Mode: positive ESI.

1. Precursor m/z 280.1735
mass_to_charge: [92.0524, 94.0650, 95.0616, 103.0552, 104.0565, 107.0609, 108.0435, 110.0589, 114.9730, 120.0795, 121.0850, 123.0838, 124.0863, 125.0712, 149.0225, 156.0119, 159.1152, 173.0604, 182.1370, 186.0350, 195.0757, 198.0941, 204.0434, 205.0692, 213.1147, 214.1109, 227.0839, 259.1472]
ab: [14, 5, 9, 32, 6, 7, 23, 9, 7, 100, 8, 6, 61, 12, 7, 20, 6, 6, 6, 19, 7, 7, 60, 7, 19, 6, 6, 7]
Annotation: Ion formula probably C15H23N2O3+. The selected precursor is its M+1 isotope peak. tR 2.6 min.

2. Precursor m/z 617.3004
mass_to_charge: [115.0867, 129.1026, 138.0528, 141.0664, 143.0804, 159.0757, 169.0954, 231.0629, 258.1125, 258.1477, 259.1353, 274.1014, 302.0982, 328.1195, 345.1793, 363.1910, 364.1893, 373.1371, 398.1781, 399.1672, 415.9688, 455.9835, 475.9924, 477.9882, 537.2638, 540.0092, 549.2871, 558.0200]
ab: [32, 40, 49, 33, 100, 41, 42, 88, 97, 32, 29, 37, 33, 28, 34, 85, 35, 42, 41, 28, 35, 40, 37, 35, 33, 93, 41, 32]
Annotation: Fragments with one fitting formula: 159.0757 C6H11N2O3+, 141.0664 C6H9N2O2+, 129.1026 C6H13N2O+, 115.0867 C5H11N2O+. tR 2.7 min.

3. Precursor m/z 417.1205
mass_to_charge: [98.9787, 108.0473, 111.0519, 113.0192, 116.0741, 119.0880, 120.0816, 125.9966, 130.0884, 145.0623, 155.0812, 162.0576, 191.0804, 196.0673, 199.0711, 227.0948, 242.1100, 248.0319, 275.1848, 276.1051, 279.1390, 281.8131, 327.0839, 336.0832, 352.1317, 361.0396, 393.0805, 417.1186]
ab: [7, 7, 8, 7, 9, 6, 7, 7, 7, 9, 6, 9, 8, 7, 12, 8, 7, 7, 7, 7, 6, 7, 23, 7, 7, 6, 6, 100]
label: [null, "C3H10NOS+", null, null, null, "C6H15S+", "C8H10N+", null, null, "C8H10NaO+", "C7H11N2O2+", "C6H12NO2S+", null, "C9H12N2OS+•", "C8H11N2O4+", null, "C14H19NaS+•", null, null, "C15H18NO2S+", "C14H21N3OS+•", null, null, null, "C16H22N3O4S+", null, null, "precursor"]
Annotation: C17H22N4NaO5S+; most likely C17H22N4O5S as [M+Na]+. No structure assigned. Likely class: Benzene and substituted derivatives. This ion alone may not settle the call. (p = 0.87). tR 2.7 min.

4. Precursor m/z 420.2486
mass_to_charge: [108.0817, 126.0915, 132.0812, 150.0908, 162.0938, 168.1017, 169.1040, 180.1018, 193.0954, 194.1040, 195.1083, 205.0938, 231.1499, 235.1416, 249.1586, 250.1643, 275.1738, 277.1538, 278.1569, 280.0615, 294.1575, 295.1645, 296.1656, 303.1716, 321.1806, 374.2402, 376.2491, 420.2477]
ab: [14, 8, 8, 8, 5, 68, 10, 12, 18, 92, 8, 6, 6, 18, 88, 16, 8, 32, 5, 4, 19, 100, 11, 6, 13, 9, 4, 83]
label: ["C7H10N+", "C7H12NO+", "C9H10N+", "C9H12NO+", null, "C9H14NO2+", null, "C10H14NO2+", null, null, null, null, "C14H19N2O+", null, null, null, null, "C15H21N2O3+", null, null, "C15H22N2O4+•", "C15H23N2O4+", null, "C17H23N2O3+", "C17H25N2O4+", null, null, "precursor"]
Annotation: Ion formula probably C22H34N3O5+. (p = 0.75). tR 3.7 min.

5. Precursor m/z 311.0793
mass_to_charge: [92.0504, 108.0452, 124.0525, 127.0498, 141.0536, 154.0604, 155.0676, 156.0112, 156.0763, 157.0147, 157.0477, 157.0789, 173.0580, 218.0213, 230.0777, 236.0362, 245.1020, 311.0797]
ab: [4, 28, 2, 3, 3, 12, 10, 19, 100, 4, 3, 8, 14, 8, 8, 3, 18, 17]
label: ["C6H6N+ (*c1ccc(N)cc1)", "C6H6NO+", null, null, null, "C6H8N3O2+ (*Nc1cc(OC)nc(OC)n1)", null, "C6H6NO2S+ (*S(=O)(=O)c1ccc(N)cc1)", "C6H10N3O2+ (*Nc1cc(OC)nc(OC)n1)", null, null, null, "C9H7N3O+•", null, null, null, null, "precursor"]
Annotation: Likely Sulfadimethoxine, COc1cc(NS(=O)(=O)c2ccc(N)cc2)nc(OC)n1 (C12H14N4O4S, [M+H]+). Likely class: Benzene and substituted derivatives. (p = 0.78). tR 3.8 min.
Candidates for C12H14N4O4S [M+H]+, with the chance of each: 0.78 Sulfadimethoxine, COc1cc(NS(=O)(=O)c2ccc(N)cc2)nc(OC)n1; 0.09 sulphamoprine, COc1cc(OC)nc(NS(=O)(=O)c2ccc(N)cc2)n1; 0.05 Sulfadoxine, COc1ncnc(NS(=O)(=O)c2ccc(N)cc2)c1OC; 0.08 none of these

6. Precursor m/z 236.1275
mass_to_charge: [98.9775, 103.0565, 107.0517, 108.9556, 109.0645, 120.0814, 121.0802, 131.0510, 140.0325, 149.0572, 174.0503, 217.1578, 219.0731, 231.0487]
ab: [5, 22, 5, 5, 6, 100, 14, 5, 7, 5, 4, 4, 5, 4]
label: [null, null, null, null, "C7H9O+", "C8H10N+", null, null, null, null, null, null, null, null]
Annotation: C13H18NO3+; most likely C13H17NO3 as [M+H]+. No structure assigned. This scan alone may not settle the call. (p = 0.91). tR 3.8 min.
Candidates for C13H17NO3 [M+H]+, with the chance of each: 0.25 Phe-C4:0, CCCC(=O)NC(Cc1ccccc1)C(=O)O; 0.04 2-(2-methylpropanoylamino)-3-phenylpropanoic acid, CC(C)C(=O)NC(Cc1ccccc1)C(=O)O; 0.71 none of these

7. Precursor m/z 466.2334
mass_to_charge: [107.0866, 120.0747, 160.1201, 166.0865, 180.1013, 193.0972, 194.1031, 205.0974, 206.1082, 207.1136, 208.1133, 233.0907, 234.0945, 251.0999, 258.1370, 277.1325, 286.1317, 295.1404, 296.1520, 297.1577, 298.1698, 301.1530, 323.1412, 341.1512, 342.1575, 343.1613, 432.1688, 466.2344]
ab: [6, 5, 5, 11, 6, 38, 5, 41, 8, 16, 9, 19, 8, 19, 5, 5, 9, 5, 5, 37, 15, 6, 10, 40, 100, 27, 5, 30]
label: [null, null, null, "C9H12NO2+", "C10H14NO2+", "C10H13N2O2+", null, "C11H13N2O2+", null, "C11H15N2O2+", null, null, null, null, null, "C18H17N2O+", null, null, null, "C15H23NO5+•", null, null, null, "C19H21N2O4+", "C19H22N2O4+•", null, null, "precursor"]
Annotation: Ion formula probably C26H32N3O5+. This scan alone may not settle the call. (p = 0.69). tR 4.0 min.

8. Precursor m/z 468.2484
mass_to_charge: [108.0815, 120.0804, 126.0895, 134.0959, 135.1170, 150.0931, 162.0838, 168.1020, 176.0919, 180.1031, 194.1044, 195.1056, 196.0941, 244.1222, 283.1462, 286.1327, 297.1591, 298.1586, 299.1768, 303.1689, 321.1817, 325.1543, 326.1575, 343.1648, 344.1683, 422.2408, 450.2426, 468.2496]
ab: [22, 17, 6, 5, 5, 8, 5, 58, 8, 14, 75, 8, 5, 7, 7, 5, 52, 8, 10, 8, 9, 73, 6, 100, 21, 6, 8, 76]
label: ["C7H10N+", "C8H10N+", null, "C9H12N+", "C10H15+", null, null, "C9H14NO2+", "C7H14NO4+", null, "C10H14N2O2+•", null, null, null, null, null, "C18H21N2O2+", null, "C18H23N2O2+", null, "C17H25N2O4+", "C19H21N2O3+", null, "C19H23N2O4+", null, null, null, "precursor"]
Annotation: Ion formula probably C26H34N3O5+. This scan alone may not settle the call. (p = 0.75). tR 4.0 min.

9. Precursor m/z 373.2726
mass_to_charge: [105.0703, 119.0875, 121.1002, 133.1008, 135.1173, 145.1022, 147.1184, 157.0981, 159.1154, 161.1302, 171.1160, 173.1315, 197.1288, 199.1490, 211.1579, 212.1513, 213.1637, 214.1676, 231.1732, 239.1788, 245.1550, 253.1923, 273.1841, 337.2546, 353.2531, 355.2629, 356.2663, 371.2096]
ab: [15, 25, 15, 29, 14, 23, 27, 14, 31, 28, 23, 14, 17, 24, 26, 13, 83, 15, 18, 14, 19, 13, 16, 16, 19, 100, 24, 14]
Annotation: Ion formula C24H37O3+; adduct and structure open. tR 4.2 min.

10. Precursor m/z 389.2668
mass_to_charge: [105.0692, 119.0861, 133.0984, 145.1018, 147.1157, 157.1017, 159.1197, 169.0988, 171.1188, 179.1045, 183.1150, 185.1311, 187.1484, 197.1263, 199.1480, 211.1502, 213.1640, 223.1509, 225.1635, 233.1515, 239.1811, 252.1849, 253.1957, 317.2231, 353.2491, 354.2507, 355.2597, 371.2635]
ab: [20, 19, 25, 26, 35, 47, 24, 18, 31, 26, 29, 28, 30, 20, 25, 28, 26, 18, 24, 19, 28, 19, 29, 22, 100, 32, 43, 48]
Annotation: Ion formula C24H37O4+; adduct and structure open. tR 4.2 min.

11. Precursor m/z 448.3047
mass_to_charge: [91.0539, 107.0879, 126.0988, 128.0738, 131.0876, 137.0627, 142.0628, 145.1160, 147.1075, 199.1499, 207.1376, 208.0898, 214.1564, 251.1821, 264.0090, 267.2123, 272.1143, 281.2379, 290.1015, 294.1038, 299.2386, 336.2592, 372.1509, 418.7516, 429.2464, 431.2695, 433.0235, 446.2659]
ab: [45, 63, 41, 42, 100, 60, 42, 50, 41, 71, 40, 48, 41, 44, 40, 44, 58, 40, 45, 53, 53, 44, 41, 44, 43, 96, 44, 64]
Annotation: Ion formula probably C26H42NO5+. tR 4.6 min.

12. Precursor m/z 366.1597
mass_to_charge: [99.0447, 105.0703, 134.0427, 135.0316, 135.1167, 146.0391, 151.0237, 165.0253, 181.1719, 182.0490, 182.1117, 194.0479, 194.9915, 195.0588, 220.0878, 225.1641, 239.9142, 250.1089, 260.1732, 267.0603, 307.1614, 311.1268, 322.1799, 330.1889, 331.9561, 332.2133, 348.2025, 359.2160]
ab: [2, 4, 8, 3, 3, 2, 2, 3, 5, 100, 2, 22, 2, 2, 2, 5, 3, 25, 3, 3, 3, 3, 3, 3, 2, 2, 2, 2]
label: [null, null, null, null, null, null, null, null, null, "C6H8N5S+", null, null, null, null, null, null, null, "C14H12N5+", null, null, null, null, null, null, null, null, null, null]
Annotation: C16H24N5O3S+; most likely C16H23N5O3S as [M+H]+. No structure assigned. (p = 0.88). tR 4.7 min.
Candidates for C16H23N5O3S [M+H]+, with the chance of each: 0.19 CSc1nc(NCC=C(C)C)c2ncn(C3CC(O)C(CO)O3)c2n1 (in silico); 0.81 none of these

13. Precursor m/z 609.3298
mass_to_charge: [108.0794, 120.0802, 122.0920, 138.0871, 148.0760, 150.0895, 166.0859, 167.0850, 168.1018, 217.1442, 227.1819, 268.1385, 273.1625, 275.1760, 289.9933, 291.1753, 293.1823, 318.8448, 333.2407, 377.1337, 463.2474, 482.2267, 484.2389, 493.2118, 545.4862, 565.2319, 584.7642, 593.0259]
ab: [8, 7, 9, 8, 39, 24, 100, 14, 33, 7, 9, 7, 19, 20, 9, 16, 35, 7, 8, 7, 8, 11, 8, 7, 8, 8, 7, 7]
label: [null, "C8H10N+", "C3H12N3O2+", "C3H12N3O3+", "C9H10NO+", null, "C9H12NO2+", "C13H11+", "C9H14NO2+", null, null, "C10H22NO7+", null, "C16H23N2O2+", null, "C21H23O+", "C11H25N4O5+", null, null, "C18H21N2O7+", null, "C26H32N3O6+", null, null, null, null, null, null]
Annotation: Ion formula probably C33H45N4O7+. This scan alone may not settle the call. (p = 0.69). tR 4.7 min.
Candidates for C33H44N4O7 [M+H]+, with the chance of each: 0.19 CCC1=C(C)C(Cc2[nH]c(Cc3[nH]c(CC4NC(=O)C(C)=C4CCO)c(C)c3CCC(=O)O)c(CCC(=O)O)c2C)NC1=O; 0.03 CC=C1C(=O)NC(Cc2[nH]c(Cc3[nH]c(=CC4NC(=O)C(C)C4CC)c(=CO)c3CCC(=O)O)c(CCC(=O)O)c2C)C1C; 0.03 CCC1C(=O)NC(Cc2[nH]c(Cc3[nH]c(C=C4NC(=O)C(C)C4CC)c(C)c3CCC(=O)O)c(CCC(=O)O)c2C)C1=CO; 0.75 none of these

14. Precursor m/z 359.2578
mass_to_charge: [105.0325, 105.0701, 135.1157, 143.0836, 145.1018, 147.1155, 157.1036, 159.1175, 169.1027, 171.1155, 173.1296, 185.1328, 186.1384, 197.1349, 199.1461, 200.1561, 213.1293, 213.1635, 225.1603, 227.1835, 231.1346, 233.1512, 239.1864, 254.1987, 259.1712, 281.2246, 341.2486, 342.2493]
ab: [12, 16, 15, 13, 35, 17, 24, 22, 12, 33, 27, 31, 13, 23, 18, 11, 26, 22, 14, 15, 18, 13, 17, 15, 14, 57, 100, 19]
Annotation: Ion formula C23H35O3+; adduct and structure open. This ion alone may not settle the call. tR 4.8 min.

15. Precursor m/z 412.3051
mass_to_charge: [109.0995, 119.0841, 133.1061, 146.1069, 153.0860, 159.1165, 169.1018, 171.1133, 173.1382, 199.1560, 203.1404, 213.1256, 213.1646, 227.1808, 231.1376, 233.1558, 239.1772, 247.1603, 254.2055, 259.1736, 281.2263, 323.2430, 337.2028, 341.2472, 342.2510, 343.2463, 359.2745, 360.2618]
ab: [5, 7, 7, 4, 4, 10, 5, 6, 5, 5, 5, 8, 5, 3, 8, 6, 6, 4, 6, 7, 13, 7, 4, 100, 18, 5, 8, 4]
label: [null, null, null, null, null, "C12H15+", "C13H13+", null, null, null, null, null, "C16H21+", null, null, null, null, null, null, null, "C21H29+", null, null, "C23H33O2+", null, null, null, null]
Annotation: [M+NH4]+ of C23H38O5; a weak lead is Norcholic acid, CC(CC(=O)O)C1CCC2C3C(O)CC4CC(O)CCC4(C)C3CC(O)C12C or something close to it. Likely class: Steroids and steroid derivatives. (p = 0.66). tR 4.9 min.
Candidates for C23H38O5 [M+NH4]+, with the chance of each: 0.41 Norcholic acid, CC(CC(=O)O)C1CCC2C3C(O)CC4CC(O)CCC4(C)C3CC(O)C12C; 0.09 CC12CCC(O)CC1CC(O)C1C2CC(O)C2(C)C(CCCC(=O)O)CCC12; 0.07 Noravicholic acid, CC(CC(=O)O)C1C(O)CC2C3C(O)CC4CC(O)CCC4(C)C3CCC21C; 0.43 none of these

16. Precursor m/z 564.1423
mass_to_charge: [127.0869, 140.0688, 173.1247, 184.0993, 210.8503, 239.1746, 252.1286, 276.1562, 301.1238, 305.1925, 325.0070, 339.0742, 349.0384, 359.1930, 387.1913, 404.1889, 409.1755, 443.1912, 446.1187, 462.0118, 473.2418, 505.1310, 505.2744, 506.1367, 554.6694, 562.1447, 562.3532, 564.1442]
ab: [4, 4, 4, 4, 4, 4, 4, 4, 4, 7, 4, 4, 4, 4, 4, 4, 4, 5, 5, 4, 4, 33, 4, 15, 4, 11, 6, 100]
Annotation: Fragments with one fitting formula: 127.0869 C6H11N2O+. tR 4.9 min.

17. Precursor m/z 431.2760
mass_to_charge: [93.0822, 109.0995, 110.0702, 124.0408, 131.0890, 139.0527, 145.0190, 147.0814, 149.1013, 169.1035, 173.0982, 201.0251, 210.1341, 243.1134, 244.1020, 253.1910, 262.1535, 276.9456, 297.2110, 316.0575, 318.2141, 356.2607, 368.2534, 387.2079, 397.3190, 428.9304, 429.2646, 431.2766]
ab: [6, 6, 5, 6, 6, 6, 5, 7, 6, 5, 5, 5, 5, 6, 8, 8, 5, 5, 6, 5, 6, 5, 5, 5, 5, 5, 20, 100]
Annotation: Ion formula C24H40NaO5+; adduct and structure open. This scan alone may not settle the call. tR 5.0 min.

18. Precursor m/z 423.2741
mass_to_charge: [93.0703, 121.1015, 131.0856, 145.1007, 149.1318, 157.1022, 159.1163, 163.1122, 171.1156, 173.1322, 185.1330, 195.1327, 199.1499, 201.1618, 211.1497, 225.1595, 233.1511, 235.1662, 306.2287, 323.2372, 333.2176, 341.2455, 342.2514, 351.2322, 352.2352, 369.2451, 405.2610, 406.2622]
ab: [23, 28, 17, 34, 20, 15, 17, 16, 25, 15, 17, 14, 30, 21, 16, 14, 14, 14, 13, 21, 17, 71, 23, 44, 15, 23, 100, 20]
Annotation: Ion formula C24H39O6+; adduct and structure open. tR 5.1 min.

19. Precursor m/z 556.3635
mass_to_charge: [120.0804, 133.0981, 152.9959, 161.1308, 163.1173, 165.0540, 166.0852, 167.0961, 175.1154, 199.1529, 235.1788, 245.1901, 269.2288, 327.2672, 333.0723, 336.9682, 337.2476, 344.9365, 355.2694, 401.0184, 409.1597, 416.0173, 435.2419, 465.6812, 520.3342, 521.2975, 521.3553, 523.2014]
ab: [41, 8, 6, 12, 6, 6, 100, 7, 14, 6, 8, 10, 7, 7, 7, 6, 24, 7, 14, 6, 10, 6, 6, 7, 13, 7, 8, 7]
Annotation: Ion formula C33H50NO6+; adduct and structure open. tR 5.3 min.

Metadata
Organism or sample type: Mus musculus
MS platform: impact
Extract: methanol-water (1:1)
Health: healthy
Material: caecum tissue
Method: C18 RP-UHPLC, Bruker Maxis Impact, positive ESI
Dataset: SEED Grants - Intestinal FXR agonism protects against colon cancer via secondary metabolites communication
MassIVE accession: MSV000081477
